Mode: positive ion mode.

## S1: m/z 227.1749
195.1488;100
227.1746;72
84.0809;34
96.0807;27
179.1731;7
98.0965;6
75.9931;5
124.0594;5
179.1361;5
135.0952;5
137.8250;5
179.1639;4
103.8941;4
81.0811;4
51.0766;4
Likely formula C12H22N2O2 ([M+H]+, ion C12H23N2O2+). Estimated probability 0.81. tR 179 s.
Chance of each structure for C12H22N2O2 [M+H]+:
  COC(C)(C)CN1CCC(NC2CC2)C1=O, p=7%
  3-(2-methoxy-2-methylpropyl)-1,3-diazaspiro[4.4]nonan-4-one, COC(C)(C)CN1CNC2(CCCC2)C1=O, p=3%
  other, p=90%
Annotated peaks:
  84.0809 = C5H10N+
  96.0807 = C6H10N+
  98.0965 = C6H12N+
  195.1488 = C11H19N2O+
  227.1746 = precursor

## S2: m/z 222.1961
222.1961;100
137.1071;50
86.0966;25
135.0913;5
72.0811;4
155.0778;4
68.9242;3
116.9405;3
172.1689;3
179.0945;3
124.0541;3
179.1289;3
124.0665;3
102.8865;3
Likely formula C13H23N3 ([M+H]+, ion C13H24N3+). Estimated probability 0.80. tR 180 s.
Annotated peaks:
  72.0811 = C4H10N+
  86.0966 = C5H12N+
  135.0913 = C8H11N2+
  137.1071 = C8H13N2+
  222.1961 = precursor

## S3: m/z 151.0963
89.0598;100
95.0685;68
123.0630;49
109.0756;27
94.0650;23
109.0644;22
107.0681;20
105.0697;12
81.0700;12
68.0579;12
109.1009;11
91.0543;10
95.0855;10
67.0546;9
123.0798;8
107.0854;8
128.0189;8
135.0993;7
Likely formula C6H14O4 ([M+H]+, ion C6H15O4+). tR 180 s.

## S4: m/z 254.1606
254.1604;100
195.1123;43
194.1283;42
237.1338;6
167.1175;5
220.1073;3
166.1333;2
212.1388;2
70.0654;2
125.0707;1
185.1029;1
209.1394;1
Tentatively Verpacamide A, NC(N)=NCCCC1NC(=O)C2CCCN2C1=O or a related isomer (C11H19N5O2, [M+H]+). Class: Carboxylic acids and derivatives. Estimated probability 0.60. tR 181 s.
Chance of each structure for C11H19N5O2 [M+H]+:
  Verpacamide A, NC(N)=NCCCC1NC(=O)C2CCCN2C1=O, p=60%
  other, p=40%
Annotated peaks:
  70.0654 = C4H8N+
  166.1333 = C9H16N3+
  167.1175 = C9H15N2O+
  194.1283 = C10H16N3O+
  195.1123 = C10H15N2O2+
  212.1388 = C10H18N3O2+
  237.1338 = C11H17N4O2+
  254.1604 = precursor

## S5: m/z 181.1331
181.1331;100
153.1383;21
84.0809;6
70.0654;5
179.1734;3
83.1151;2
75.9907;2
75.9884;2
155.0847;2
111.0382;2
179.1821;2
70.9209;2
Ion formula probably C10H17N2O+. This spectrum alone may not be enough to confirm it. Estimated probability 0.84. tR 181 s.
Annotated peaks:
  70.0654 = C4H8N+
  84.0809 = C5H10N+
  153.1383 = C9H17N2+
  181.1331 = precursor

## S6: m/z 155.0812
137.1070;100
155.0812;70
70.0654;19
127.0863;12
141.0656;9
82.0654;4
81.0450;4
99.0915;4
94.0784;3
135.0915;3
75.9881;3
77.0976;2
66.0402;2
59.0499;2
Ion formula probably C7H11N2O2+. This spectrum alone may not be enough to confirm it. tR 181 s.

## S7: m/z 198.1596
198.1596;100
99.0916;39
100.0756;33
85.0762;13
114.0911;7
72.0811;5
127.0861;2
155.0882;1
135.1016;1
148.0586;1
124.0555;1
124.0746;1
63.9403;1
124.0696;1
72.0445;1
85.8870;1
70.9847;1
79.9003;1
Ion formula probably C10H20N3O+. Estimated probability 0.70. tR 182 s.
Annotated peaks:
  72.0811 = C4H10N+
  85.0762 = C4H9N2+
  99.0916 = C5H11N2+
  100.0756 = C5H10NO+
  114.0911 = C6H12NO+
  127.0861 = C6H11N2O+
  198.1596 = precursor

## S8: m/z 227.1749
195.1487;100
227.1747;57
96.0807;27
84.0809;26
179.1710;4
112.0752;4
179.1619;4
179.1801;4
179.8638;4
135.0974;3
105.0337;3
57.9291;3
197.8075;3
Likely formula C12H22N2O2 ([M+H]+, ion C12H23N2O2+). Estimated probability 0.83. tR 182 s.
Chance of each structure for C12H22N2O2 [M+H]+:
  COC(C)(C)CN1CCC(NC2CC2)C1=O, p=7%
  3-(2-methoxy-2-methylpropyl)-1,3-diazaspiro[4.4]nonan-4-one, COC(C)(C)CN1CNC2(CCCC2)C1=O, p=3%
  other, p=90%
Annotated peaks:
  84.0809 = C5H10N+
  96.0807 = C6H10N+
  112.0752 = C6H10NO+
  195.1487 = C11H19N2O+
  227.1747 = precursor

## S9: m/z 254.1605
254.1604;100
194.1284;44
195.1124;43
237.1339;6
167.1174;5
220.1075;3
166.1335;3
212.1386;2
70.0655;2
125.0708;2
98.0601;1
Tentatively Verpacamide A, NC(N)=NCCCC1NC(=O)C2CCCN2C1=O or a related isomer (C11H19N5O2, [M+H]+). Class: Carboxylic acids and derivatives. Estimated probability 0.60. tR 183 s.
Chance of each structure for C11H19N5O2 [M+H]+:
  Verpacamide A, NC(N)=NCCCC1NC(=O)C2CCCN2C1=O, p=60%
  other, p=40%
Annotated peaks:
  70.0655 = C4H8N+
  166.1335 = C9H16N3+
  167.1174 = C9H15N2O+
  194.1284 = C10H16N3O+
  195.1124 = C10H15N2O2+
  212.1386 = C10H18N3O2+
  237.1339 = C11H17N4O2+
  254.1604 = precursor

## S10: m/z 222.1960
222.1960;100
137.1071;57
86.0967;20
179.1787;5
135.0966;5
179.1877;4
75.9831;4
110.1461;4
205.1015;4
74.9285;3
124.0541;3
Likely formula C13H23N3 ([M+H]+, ion C13H24N3+). Estimated probability 0.80. tR 183 s.
Annotated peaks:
  86.0967 = C5H12N+
  137.1071 = C8H13N2+
  222.1960 = precursor

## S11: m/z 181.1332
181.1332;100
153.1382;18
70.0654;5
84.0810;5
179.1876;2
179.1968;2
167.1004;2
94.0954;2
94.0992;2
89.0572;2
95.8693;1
The ion is C10H17N2O+. This scan alone may not settle the call. Estimated probability 0.98. tR 184 s.
Annotated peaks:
  70.0654 = C4H8N+
  84.0810 = C5H10N+
  153.1382 = C9H17N2+
  181.1332 = precursor

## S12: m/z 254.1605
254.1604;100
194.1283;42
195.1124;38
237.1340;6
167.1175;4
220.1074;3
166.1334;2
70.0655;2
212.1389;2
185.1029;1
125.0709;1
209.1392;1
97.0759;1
Tentatively Verpacamide A, NC(N)=NCCCC1NC(=O)C2CCCN2C1=O or a related isomer (C11H19N5O2, [M+H]+). Class: Carboxylic acids and derivatives. Estimated probability 0.59. tR 184 s.
Chance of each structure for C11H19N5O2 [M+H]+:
  Verpacamide A, NC(N)=NCCCC1NC(=O)C2CCCN2C1=O, p=59%
  other, p=41%
Annotated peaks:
  70.0655 = C4H8N+
  166.1334 = C9H16N3+
  167.1175 = C9H15N2O+
  194.1283 = C10H16N3O+
  195.1124 = C10H15N2O2+
  212.1389 = C10H18N3O2+
  237.1340 = C11H17N4O2+
  254.1604 = precursor

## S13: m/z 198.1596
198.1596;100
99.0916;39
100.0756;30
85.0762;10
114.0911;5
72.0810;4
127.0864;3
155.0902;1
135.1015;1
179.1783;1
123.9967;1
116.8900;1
Ion formula probably C10H20N3O+. Estimated probability 0.70. tR 185 s.
Annotated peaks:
  72.0810 = C4H10N+
  85.0762 = C4H9N2+
  99.0916 = C5H11N2+
  100.0756 = C5H10NO+
  114.0911 = C6H12NO+
  127.0864 = C6H11N2O+
  198.1596 = precursor

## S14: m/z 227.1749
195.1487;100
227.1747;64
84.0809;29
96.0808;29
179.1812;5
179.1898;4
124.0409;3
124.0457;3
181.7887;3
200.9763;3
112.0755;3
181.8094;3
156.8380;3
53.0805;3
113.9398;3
Likely formula C12H22N2O2 ([M+H]+, ion C12H23N2O2+). Estimated probability 0.83. tR 185 s.
Chance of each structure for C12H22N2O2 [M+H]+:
  COC(C)(C)CN1CCC(NC2CC2)C1=O, p=7%
  3-(2-methoxy-2-methylpropyl)-1,3-diazaspiro[4.4]nonan-4-one, COC(C)(C)CN1CNC2(CCCC2)C1=O, p=3%
  other, p=90%
Annotated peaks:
  84.0809 = C5H10N+
  96.0808 = C6H10N+
  195.1487 = C11H19N2O+
  227.1747 = precursor

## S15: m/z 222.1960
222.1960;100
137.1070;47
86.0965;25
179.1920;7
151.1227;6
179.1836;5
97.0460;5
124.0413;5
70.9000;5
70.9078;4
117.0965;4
Likely formula C13H23N3 ([M+H]+, ion C13H24N3+). This scan alone may not settle the call. Estimated probability 0.75. tR 186 s.
Annotated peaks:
  86.0965 = C5H12N+
  137.1070 = C8H13N2+
  151.1227 = C9H15N2+
  222.1960 = precursor

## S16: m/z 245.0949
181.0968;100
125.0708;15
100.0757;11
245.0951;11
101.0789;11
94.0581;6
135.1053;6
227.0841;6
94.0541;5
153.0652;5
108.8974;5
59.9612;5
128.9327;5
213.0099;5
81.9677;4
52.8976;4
Likely formula C10H16N2O3S ([M+H]+, ion C10H17N2O3S+). This scan alone may not settle the call. Estimated probability 0.71. tR 186 s.
Chance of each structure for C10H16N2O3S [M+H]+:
  Cyclo(L-Pro-OMet), C[S+]([O-])CCC1NC(=O)C2CCCN2C1=O, p=10%
  CS(=O)CCN1CC(=O)N2CCCC2C1=O, p=6%
  other, p=84%
Annotated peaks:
  100.0757 = C5H10NO+
  125.0708 = C6H9N2O+
  153.0652 = C7H9N2O2+
  181.0968 = C9H13N2O2+
  227.0841 = C10H15N2O2S+
  245.0951 = precursor

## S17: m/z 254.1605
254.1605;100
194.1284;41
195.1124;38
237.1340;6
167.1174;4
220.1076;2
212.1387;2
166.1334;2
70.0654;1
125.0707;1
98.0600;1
Tentatively Verpacamide A, NC(N)=NCCCC1NC(=O)C2CCCN2C1=O or a related isomer (C11H19N5O2, [M+H]+). Class: Carboxylic acids and derivatives. Estimated probability 0.60. tR 186 s.
Chance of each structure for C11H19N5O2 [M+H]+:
  Verpacamide A, NC(N)=NCCCC1NC(=O)C2CCCN2C1=O, p=60%
  other, p=40%
Annotated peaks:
  166.1334 = C9H16N3+
  167.1174 = C9H15N2O+
  194.1284 = C10H16N3O+
  195.1124 = C10H15N2O2+
  212.1387 = C10H18N3O2+
  237.1340 = C11H17N4O2+
  254.1605 = precursor

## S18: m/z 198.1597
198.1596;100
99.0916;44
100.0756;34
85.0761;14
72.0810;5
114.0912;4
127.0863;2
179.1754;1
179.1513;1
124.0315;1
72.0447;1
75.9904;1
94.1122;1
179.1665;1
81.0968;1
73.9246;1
Ion formula probably C10H20N3O+. Estimated probability 0.70. tR 187 s.
Annotated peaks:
  72.0810 = C4H10N+
  85.0761 = C4H9N2+
  99.0916 = C5H11N2+
  100.0756 = C5H10NO+
  114.0912 = C6H12NO+
  127.0863 = C6H11N2O+
  198.1596 = precursor

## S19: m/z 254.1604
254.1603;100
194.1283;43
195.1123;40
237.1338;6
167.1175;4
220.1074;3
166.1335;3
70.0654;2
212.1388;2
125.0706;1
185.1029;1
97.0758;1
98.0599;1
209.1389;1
Tentatively Verpacamide A, NC(N)=NCCCC1NC(=O)C2CCCN2C1=O or a related isomer (C11H19N5O2, [M+H]+). Class: Carboxylic acids and derivatives. Estimated probability 0.59. tR 188 s.
Chance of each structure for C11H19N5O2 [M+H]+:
  Verpacamide A, NC(N)=NCCCC1NC(=O)C2CCCN2C1=O, p=59%
  other, p=41%
Annotated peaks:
  70.0654 = C4H8N+
  166.1335 = C9H16N3+
  167.1175 = C9H15N2O+
  194.1283 = C10H16N3O+
  195.1123 = C10H15N2O2+
  212.1388 = C10H18N3O2+
  237.1338 = C11H17N4O2+
  254.1603 = precursor

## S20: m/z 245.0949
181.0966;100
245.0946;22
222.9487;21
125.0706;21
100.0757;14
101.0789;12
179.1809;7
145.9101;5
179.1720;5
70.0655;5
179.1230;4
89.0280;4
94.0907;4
Likely formula C10H16N2O3S ([M+H]+, ion C10H17N2O3S+). Estimated probability 0.77. tR 189 s.
Chance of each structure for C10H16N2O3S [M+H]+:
  Cyclo(L-Pro-OMet), C[S+]([O-])CCC1NC(=O)C2CCCN2C1=O, p=16%
  CS(=O)CCN1CC(=O)N2CCCC2C1=O, p=9%
  other, p=75%
Annotated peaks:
  70.0655 = C4H8N+
  100.0757 = C5H10NO+
  125.0706 = C6H9N2O+
  181.0966 = C9H13N2O2+
  245.0946 = precursor

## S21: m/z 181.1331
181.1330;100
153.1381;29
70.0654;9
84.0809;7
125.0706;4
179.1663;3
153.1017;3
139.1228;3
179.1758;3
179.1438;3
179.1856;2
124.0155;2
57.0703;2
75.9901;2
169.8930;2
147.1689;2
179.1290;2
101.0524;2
The ion is C10H17N2O+. This scan alone may not settle the call. Estimated probability 0.98. tR 190 s.
Chance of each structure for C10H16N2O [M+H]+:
  Smipine, O=CN1CCCCC1C1=NCCC1, p=8%
  O=C1C2CCCN2CC2CCCN12 (in silico), p=7%
  other, p=85%
Annotated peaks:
  57.0703 = C4H9+
  70.0654 = C4H8N+
  84.0809 = C5H10N+
  125.0706 = C6H9N2O+
  139.1228 = C8H15N2+
  153.1017 = C8H13N2O+
  153.1381 = C9H17N2+
  181.1330 = precursor

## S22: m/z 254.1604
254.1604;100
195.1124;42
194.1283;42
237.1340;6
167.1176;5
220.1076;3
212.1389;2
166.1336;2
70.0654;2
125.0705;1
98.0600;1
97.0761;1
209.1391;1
Tentatively Verpacamide A, NC(N)=NCCCC1NC(=O)C2CCCN2C1=O or a related isomer (C11H19N5O2, [M+H]+). Class: Carboxylic acids and derivatives. Estimated probability 0.60. tR 190 s.
Chance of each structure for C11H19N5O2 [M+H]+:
  Verpacamide A, NC(N)=NCCCC1NC(=O)C2CCCN2C1=O, p=60%
  other, p=40%
Annotated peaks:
  70.0654 = C4H8N+
  166.1336 = C9H16N3+
  167.1176 = C9H15N2O+
  194.1283 = C10H16N3O+
  195.1124 = C10H15N2O2+
  212.1389 = C10H18N3O2+
  237.1340 = C11H17N4O2+
  254.1604 = precursor

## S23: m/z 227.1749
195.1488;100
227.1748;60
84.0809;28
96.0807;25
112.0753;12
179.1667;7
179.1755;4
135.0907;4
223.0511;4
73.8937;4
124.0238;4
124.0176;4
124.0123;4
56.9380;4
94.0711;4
Likely formula C12H22N2O2 ([M+H]+, ion C12H23N2O2+). Estimated probability 0.82. tR 191 s.
Chance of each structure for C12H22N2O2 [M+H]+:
  COC(C)(C)CN1CCC(NC2CC2)C1=O, p=7%
  3-(2-methoxy-2-methylpropyl)-1,3-diazaspiro[4.4]nonan-4-one, COC(C)(C)CN1CNC2(CCCC2)C1=O, p=3%
  other, p=90%
Annotated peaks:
  84.0809 = C5H10N+
  96.0807 = C6H10N+
  112.0753 = C6H10NO+
  195.1488 = C11H19N2O+
  227.1748 = precursor

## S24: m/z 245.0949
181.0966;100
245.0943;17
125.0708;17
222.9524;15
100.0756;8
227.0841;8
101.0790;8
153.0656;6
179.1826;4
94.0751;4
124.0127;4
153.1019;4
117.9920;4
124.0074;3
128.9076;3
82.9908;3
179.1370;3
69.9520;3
Tentatively Cyclo(L-Pro-OMet), C[S+]([O-])CCC1NC(=O)C2CCCN2C1=O or a related isomer (C10H16N2O3S, [M+H]+). Class: Carboxylic acids and derivatives. Estimated probability 0.57. tR 192 s.
Chance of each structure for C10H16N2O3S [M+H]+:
  Cyclo(L-Pro-OMet), C[S+]([O-])CCC1NC(=O)C2CCCN2C1=O, p=57%
  other, p=43%
Annotated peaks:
  100.0756 = C5H10NO+
  125.0708 = C6H9N2O+
  153.0656 = C7H9N2O2+
  181.0966 = C9H13N2O2+
  227.0841 = C10H15N2O2S+
  245.0943 = precursor

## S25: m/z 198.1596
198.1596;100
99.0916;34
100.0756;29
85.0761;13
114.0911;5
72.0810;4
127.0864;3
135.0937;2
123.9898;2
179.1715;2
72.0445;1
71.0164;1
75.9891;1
Ion formula probably C10H20N3O+. Estimated probability 0.70. tR 192 s.
Annotated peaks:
  72.0445 = C3H6NO+
  72.0810 = C4H10N+
  85.0761 = C4H9N2+
  99.0916 = C5H11N2+
  100.0756 = C5H10NO+
  114.0911 = C6H12NO+
  127.0864 = C6H11N2O+
  198.1596 = precursor

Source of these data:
Run type: pooled QC
Method: positive ionization, MS/MS, C18 HPLC-HRMS
Dataset: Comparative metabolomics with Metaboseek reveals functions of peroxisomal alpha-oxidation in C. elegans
Tags: metabolomics, C. elegans, alpha-oxidation, beta-oxidation, peroxisome, comparative
